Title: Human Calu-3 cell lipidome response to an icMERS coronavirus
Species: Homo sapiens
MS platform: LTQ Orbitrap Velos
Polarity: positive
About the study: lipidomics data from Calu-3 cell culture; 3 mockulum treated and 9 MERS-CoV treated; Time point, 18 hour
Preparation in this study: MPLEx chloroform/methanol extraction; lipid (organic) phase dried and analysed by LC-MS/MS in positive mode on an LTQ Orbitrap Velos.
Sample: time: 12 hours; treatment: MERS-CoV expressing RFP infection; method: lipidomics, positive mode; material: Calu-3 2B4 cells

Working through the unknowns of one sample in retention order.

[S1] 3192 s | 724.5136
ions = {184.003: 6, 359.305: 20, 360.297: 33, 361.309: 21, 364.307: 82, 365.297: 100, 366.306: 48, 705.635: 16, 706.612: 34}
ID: Ion formula probably C41H73NO7P+. What was isolated is the M+2 isotope of that ion.

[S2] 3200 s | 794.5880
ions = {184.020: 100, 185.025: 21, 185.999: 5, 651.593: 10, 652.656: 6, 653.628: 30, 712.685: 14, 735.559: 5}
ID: Ion formula probably C42H85NO10P+. This scan alone may not settle the call.

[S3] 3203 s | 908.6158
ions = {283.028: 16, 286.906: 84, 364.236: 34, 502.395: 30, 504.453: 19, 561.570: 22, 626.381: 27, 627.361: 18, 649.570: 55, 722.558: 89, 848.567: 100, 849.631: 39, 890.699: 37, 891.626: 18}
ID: Ion formula probably C47H91NO13P+. This scan alone may not settle the call. (p = 0.73).
Fragment ions: m/z 722.558 C42H76NO8+; m/z 504.453 C29H63NO3P+; m/z 286.906 C4O13P+

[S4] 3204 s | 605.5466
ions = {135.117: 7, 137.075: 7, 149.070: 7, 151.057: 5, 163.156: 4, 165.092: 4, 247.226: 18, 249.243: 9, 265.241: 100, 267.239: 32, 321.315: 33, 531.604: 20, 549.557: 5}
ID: The ion is C39H73O4+. This scan alone may not settle the call.

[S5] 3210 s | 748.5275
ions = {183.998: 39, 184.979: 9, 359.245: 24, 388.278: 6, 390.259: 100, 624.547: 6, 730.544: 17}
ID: Ranked ion formulas (unconfirmed): C40H79NO7PS+ (87% of fragment height). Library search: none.

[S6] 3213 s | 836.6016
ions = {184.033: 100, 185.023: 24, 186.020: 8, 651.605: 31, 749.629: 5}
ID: Ion formula probably C48H85NO8P+. What was isolated is the M+2 isotope of that ion.

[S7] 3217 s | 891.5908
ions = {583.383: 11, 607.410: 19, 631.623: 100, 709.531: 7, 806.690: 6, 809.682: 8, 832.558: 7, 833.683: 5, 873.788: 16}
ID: Ion formula probably C47H88O13P+. Another ion of the same compound would help confirm this.

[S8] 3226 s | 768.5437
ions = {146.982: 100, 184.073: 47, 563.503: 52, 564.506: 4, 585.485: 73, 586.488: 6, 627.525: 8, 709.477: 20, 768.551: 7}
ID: Ion formula probably C41H80NNaO8P+. Likely class: Glycerophospholipids. (p = 0.74).
Fragment ions: m/z 768.551 C41H80NNaO8P+ (precursor); m/z 709.477 C38H71NaO8P+; m/z 585.485 C36H66NaO4+; m/z 563.503 C36H67O4+; m/z 146.982 C2H5NaO4P+

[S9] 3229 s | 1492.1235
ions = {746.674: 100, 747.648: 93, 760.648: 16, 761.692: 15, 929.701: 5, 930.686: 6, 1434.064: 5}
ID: Ion formula probably C82H161N2O16P2+. Another ion of the same compound would help confirm this. Some main peaks are unassigned, so the spectrum may be mixed.

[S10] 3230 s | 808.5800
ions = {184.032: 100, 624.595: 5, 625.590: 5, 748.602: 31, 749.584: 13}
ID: Ion formula probably C46H83NO8P+.

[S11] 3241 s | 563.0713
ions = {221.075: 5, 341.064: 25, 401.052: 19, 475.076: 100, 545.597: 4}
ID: Reads as siloxane background ion. This scan alone may not settle the call. (p = 0.93)

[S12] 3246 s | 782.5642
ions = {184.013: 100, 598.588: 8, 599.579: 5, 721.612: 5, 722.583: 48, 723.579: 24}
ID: Likely the lipid PC 36:4 (C44H80NO8P, [M+H]+). (p = 0.85)

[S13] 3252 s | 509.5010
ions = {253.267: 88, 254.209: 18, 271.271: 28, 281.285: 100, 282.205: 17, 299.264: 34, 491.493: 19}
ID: The ion is C32H65N2O2+. This scan alone may not settle the call. Some main peaks are unassigned, so the spectrum may be mixed.

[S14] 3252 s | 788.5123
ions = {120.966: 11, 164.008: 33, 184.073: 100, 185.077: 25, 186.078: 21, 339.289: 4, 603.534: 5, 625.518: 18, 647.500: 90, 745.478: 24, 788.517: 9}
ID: Ion formula probably C43H76NNaO8P+. Likely class: Glycerophospholipids. (p = 0.84).
Fragment ions: m/z 788.517 C43H76NNaO8P+ (precursor); m/z 745.478 C41H71NaO8P+; m/z 625.518 C41H69O4+; m/z 339.289 C21H39O3+; m/z 164.008 C2H8NNaO4P+

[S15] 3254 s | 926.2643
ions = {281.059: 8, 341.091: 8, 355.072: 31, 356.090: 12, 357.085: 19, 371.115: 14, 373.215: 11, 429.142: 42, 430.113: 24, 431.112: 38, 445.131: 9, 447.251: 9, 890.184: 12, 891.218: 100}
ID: Reads as siloxane background ion. This scan alone may not settle the call. (p = 0.93)

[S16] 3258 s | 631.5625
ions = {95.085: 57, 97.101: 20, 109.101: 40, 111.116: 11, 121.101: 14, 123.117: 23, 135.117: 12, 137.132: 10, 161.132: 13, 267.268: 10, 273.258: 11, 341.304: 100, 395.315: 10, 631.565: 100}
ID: C41H75O4+; most likely C41H76O5 as [M+H-H2O]+. No structure assigned. Likely class: Glycerolipids. (p = 0.91).
Fragment ions: m/z 631.565 C41H75O4+ (precursor); m/z 395.315 C24H43O4+; m/z 341.304 C21H41O3+; m/z 273.258 C20H33+; m/z 267.268 C18H35O+; m/z 161.132 C12H17+; m/z 137.132 C10H17+; m/z 135.117 C10H15+; m/z 123.117 C9H15+; m/z 121.101 C9H13+; m/z 111.116 C8H15+; m/z 109.101 C8H13+; m/z 97.101 C7H13+; m/z 95.085 C7H11+

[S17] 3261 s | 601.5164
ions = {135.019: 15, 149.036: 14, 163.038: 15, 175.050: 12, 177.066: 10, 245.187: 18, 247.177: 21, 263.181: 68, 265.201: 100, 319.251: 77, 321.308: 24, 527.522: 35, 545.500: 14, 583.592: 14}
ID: Ion formula probably C39H69O4+. This scan alone may not settle the call.

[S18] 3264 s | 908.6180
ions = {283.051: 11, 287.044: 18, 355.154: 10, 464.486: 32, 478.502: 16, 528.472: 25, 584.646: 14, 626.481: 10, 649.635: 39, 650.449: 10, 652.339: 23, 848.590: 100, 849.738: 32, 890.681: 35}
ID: Ion formula probably C47H91NO13P+. This scan alone may not settle the call.

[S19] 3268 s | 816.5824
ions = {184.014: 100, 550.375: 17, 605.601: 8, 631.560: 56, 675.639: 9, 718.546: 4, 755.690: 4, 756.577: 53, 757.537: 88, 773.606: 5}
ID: Likely the lipid PC O-38:5 (C46H84NO7P, [M+Na]+). Another ion of the same compound would help confirm this. (p = 0.81).
Fragment ions: m/z 757.537 C43H77NNaO6P+•; m/z 631.560 C39H76NaO4+; m/z 605.601 C44H77+; m/z 184.014 C5H8NNaO3P+

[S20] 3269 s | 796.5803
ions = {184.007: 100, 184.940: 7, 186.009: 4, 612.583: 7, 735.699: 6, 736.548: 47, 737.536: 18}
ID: Ion formula probably C45H83NO8P+.
Fragment ions: m/z 737.536 C42H76NO7P+•

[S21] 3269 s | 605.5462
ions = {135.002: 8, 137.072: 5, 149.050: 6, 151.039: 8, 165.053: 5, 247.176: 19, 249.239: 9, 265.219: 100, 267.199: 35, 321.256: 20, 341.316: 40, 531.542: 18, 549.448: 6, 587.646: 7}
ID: The ion is C39H73O4+. This scan alone may not settle the call.

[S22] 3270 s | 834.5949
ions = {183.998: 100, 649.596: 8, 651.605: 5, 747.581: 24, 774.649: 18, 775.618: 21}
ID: Ion formula probably C48H85NO8P+. This scan alone may not settle the call. Some main peaks are unassigned, so the spectrum may be mixed.

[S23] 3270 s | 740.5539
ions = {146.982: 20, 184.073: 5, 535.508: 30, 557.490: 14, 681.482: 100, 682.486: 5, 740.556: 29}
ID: A weak lead: PC O-32:1, C40H80NO7P, [M+Na]+. (p = 0.55).
Fragment ions: m/z 740.556 C40H80NNaO7P+ (precursor); m/z 681.482 C37H71NaO7P+; m/z 535.508 C35H67O3+; m/z 146.982 C2H5NaO4P+

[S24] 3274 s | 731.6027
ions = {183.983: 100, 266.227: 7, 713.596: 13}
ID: The ion is C41H84N2O6P+. This scan alone may not settle the call. Some main peaks are unassigned, so the spectrum may be mixed.

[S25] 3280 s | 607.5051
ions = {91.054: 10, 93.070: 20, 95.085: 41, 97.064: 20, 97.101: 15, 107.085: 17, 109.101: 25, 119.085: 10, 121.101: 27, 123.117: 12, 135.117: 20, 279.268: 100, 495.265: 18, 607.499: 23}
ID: Ion formula probably C41H67O3+.
Fragment ions: m/z 279.268 C19H35O+; m/z 135.117 C10H15+; m/z 123.117 C9H15+; m/z 121.101 C9H13+; m/z 119.085 C9H11+; m/z 109.101 C8H13+; m/z 107.085 C8H11+; m/z 97.101 C7H13+; m/z 97.064 C6H9O+; m/z 95.085 C7H11+; m/z 93.070 C7H9+; m/z 91.054 C7H7+

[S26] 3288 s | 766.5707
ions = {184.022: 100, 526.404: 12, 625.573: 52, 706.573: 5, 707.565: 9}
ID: Ion formula probably C44H81NO7P+. This scan alone may not settle the call. Some main peaks are unassigned, so the spectrum may be mixed.

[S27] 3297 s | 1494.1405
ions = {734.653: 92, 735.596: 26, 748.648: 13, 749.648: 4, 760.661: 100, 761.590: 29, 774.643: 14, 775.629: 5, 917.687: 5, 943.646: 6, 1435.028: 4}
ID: Ion formula probably C80H164N2NaO16P2+. Another ion of the same compound would help confirm this. Some main peaks are unassigned, so the spectrum may be mixed.

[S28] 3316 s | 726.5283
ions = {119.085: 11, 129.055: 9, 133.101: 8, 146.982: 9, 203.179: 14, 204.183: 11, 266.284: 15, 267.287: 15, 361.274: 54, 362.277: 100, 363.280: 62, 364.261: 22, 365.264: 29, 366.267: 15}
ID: Ion formula probably C41H75NO7P+. What was isolated is the M+2 isotope of that ion. (p = 0.53)

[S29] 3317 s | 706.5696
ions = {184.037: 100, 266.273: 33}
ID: A weak lead: PC O-31:0, C39H80NO7P, [M+H]+. This scan alone may not settle the call. (p = 0.67).
Fragment ions: m/z 184.037 C4H11NO5P+
